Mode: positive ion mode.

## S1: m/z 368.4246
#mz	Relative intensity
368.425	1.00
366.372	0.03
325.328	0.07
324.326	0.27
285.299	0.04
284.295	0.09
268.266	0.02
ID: Tentative composition C25H54N+. RT 10.1 min.

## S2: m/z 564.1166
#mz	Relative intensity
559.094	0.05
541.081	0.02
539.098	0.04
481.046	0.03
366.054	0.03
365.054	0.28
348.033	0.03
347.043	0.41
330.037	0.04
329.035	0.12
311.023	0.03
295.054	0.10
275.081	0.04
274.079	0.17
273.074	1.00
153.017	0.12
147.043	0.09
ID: Ranked ion formulas (unconfirmed): C25H26NO12S+ (score 0.10, explains 90%). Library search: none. RT 4.8 min.

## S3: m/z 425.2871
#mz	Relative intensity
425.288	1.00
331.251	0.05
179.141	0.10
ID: Tentative composition C22H42NaO6+. Another ion of the same compound would help confirm this. RT 8.7 min.

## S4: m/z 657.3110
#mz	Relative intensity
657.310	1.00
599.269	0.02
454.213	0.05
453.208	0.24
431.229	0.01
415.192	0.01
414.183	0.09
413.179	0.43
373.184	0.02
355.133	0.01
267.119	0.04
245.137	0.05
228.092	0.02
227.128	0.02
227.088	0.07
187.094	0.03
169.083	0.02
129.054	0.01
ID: Tentative composition C30H50NaO14+. RT 5.9 min.
Peak formulas, by exact mass: 227.128 C12H19O4+ | 267.119 C12H20NaO5+ | 657.310 C30H50NaO14+ precursor

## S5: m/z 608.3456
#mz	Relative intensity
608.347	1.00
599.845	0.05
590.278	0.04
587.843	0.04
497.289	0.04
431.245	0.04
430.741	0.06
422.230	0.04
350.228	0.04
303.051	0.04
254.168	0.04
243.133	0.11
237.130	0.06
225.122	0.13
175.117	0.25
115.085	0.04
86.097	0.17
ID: Small ions: 115.085 C5H11N2O+, 86.097 C5H12N+. Possible markers: 86.097 (leucine or isoleucine immonium). Formula: undetermined. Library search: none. RT 4.6 min.

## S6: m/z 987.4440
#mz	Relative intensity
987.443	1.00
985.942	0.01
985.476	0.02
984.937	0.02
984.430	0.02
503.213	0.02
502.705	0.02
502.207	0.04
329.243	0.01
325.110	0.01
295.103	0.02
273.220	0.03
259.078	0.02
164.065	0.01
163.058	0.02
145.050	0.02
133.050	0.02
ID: Likely formula C45H72O22 ([M+Na]+, ion C45H72NaO22+). Another ion of the same compound would help confirm this. RT 5.0 min.
Peak formulas, by exact mass: 133.050 C5H9O4+ | 145.050 C6H9O4+ | 163.058 C6H11O5+ | 273.220 C19H29O+ | 295.103 C11H19O9+ | 987.443 C45H72NaO22+ precursor

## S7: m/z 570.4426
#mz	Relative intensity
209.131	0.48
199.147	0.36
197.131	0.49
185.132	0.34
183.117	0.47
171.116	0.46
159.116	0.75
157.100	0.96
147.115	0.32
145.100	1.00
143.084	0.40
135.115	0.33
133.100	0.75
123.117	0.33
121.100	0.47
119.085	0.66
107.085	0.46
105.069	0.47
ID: Small ions: 123.117 C9H15+, 119.085 C9H11+. Formula: undetermined. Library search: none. RT 10.1 min.

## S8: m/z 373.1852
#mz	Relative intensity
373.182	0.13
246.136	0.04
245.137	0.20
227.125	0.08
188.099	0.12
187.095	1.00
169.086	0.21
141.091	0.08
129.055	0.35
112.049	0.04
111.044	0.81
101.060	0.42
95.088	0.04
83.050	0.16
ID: Tentative composition C18H29O8+. Another ion of the same compound would help confirm this. RT 5.8 min.
Peak formulas, by exact mass: 83.050 C5H7O+ | 101.060 C5H9O2+ | 111.044 C6H7O2+ | 129.055 C6H9O3+ | 141.091 C8H13O2+ | 169.086 C9H13O3+ | 187.095 C9H15O4+ | 227.125 C12H19O4+ | 245.137 C12H21O5+ | 373.182 C18H29O8+ precursor

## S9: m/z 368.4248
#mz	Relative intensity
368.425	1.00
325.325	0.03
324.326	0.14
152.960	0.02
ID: Tentative composition C25H54N+. RT 11.8 min.

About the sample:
Source given for the study: food metagenome
Mass spectrometer: maXis
Study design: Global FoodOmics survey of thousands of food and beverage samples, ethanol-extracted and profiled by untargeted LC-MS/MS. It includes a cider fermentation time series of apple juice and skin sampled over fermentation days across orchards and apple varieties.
Extract: ethanol-water
Material: food
Method: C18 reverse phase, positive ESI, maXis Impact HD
Project: GFOP - Food - Plate1-26;28
